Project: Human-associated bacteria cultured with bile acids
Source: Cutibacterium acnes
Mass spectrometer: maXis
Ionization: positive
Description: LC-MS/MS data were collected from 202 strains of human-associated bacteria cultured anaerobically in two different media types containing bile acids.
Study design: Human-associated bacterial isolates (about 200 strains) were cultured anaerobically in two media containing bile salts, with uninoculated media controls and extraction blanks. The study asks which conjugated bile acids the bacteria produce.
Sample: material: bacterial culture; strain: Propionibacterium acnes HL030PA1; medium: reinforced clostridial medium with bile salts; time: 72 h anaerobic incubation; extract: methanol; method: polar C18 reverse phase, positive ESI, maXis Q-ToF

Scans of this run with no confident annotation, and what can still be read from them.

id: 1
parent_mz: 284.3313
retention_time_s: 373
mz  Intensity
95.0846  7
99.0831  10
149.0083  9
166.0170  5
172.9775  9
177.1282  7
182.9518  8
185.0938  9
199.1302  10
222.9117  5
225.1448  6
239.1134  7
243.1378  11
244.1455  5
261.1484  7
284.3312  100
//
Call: Best ion formula, uncertain: C19H42N+. This scan alone may not settle the call.

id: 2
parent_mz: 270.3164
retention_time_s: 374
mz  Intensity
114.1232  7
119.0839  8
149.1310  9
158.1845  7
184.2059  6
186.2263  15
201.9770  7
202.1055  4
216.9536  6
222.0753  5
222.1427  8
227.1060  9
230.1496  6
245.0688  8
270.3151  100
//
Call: Best ion formula, uncertain: C18H40N+.

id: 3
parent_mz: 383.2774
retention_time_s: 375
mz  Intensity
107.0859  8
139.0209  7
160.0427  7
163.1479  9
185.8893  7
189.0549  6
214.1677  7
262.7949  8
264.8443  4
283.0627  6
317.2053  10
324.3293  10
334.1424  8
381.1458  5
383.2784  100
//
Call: Best ion formula, uncertain: C20H40NaO5+. This ion alone may not settle the call.

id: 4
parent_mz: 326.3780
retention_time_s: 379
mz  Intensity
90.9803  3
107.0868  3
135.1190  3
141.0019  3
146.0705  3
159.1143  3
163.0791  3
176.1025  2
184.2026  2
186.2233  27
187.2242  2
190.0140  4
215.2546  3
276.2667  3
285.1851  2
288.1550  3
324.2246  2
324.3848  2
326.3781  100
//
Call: Best ion formula, uncertain: C22H48N+.

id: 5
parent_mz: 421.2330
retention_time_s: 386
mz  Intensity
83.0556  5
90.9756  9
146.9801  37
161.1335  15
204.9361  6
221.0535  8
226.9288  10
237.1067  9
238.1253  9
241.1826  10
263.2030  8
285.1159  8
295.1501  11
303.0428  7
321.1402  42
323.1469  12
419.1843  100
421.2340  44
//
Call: Composition C18H39NaO7P+; not identified further. This scan alone may not settle the call. Much of the strong signal is not assigned to this ion.

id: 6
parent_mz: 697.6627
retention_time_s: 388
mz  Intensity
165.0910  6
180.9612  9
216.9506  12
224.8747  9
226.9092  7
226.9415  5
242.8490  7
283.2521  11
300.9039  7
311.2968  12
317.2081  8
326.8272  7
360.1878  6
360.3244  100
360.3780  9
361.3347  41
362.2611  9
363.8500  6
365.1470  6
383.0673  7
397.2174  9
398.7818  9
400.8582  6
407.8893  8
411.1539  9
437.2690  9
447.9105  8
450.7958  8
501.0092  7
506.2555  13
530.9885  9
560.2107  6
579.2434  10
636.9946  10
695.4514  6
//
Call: Best ion formula, uncertain: C44H86N2NaO2+. This scan alone may not settle the call. (p = 0.73).
Fragment ions: m/z 361.3347 C24H43NO+•; m/z 165.0910 C10H13O2+

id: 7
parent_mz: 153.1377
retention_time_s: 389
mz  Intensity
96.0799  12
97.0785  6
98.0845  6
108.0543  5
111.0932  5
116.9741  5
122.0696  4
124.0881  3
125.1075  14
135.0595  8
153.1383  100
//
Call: Composition C9H17N2+; not identified further. This scan alone may not settle the call.

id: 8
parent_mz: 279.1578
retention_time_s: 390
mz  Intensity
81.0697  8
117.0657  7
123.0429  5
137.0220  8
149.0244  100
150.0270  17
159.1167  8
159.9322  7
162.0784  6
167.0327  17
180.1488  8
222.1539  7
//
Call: Composition C16H23O4+; not identified further. This scan alone may not settle the call.

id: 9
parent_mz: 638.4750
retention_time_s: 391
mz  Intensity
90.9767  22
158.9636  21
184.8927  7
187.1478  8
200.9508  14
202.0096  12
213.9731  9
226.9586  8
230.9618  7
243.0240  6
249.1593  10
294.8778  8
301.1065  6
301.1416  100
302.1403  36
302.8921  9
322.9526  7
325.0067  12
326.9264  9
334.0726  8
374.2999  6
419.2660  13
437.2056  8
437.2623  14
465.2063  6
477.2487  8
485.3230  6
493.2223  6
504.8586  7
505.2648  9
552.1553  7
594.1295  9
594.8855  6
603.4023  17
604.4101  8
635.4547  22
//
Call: Best ion formula, uncertain: C33H69NO8P+. This scan alone may not settle the call.

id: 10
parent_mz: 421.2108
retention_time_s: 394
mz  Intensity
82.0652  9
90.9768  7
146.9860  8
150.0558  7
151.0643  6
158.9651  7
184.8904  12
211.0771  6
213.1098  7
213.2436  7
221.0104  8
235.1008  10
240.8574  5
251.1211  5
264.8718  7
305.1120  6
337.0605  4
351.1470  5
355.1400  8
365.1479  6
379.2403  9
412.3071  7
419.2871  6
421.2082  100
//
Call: Best ion formula, uncertain: C23H30N2NaO4+. This scan alone may not settle the call.

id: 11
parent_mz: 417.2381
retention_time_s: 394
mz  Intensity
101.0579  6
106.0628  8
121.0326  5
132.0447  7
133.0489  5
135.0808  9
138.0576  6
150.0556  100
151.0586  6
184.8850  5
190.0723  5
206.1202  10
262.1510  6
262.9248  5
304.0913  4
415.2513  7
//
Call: Best ion formula, uncertain: C23H33N2O5+. This scan alone may not settle the call. (p = 0.78).
Fragment ions: m/z 150.0556 C8H8NO2+; m/z 135.0808 C9H11O+; m/z 133.0489 C5H9O4+; m/z 132.0447 C8H6NO+

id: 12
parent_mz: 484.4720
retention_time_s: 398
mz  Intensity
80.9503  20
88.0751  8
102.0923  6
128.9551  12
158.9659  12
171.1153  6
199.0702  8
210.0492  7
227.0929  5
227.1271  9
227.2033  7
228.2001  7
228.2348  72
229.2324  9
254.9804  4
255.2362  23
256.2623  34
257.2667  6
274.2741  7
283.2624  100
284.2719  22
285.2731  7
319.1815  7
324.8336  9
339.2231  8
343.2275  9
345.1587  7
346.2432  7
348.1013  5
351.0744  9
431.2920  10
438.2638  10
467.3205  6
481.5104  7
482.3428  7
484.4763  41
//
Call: Best ion formula, uncertain: C30H62NO3+. (p = 0.82).
Fragment ions: m/z 484.4763 precursor; m/z 283.2624 C18H35O2+; m/z 274.2741 C16H36NO2+; m/z 256.2623 C16H34NO+; m/z 102.0923 C5H12NO+; m/z 88.0751 C4H10NO+

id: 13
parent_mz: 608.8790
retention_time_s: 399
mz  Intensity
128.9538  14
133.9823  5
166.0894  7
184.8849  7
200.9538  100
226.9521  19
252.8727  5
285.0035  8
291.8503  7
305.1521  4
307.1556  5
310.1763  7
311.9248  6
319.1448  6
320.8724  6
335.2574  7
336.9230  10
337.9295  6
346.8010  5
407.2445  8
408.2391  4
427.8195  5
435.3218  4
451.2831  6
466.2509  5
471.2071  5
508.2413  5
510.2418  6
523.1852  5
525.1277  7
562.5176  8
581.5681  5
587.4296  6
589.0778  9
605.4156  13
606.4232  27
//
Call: Likely inorganic or metal-containing ion. This scan alone may not settle the call. (p = 0.62)

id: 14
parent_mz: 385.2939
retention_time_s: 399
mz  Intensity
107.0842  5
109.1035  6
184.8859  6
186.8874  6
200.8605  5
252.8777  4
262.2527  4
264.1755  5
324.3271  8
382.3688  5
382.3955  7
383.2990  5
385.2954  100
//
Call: Likely siloxane background ion. This scan alone may not settle the call. (p = 0.89)

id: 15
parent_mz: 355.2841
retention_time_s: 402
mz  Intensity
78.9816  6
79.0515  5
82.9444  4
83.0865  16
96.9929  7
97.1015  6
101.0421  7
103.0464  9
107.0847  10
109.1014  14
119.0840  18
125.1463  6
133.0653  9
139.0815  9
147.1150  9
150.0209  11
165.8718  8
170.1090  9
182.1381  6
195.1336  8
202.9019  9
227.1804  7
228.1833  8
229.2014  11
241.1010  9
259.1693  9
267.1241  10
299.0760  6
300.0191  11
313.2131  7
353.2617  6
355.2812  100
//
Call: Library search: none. No formula scored well. Fragments with one fitting formula: 109.1014 C8H13+, 107.0847 C8H11+, 97.1015 C7H13+, 83.0865 C6H11+.
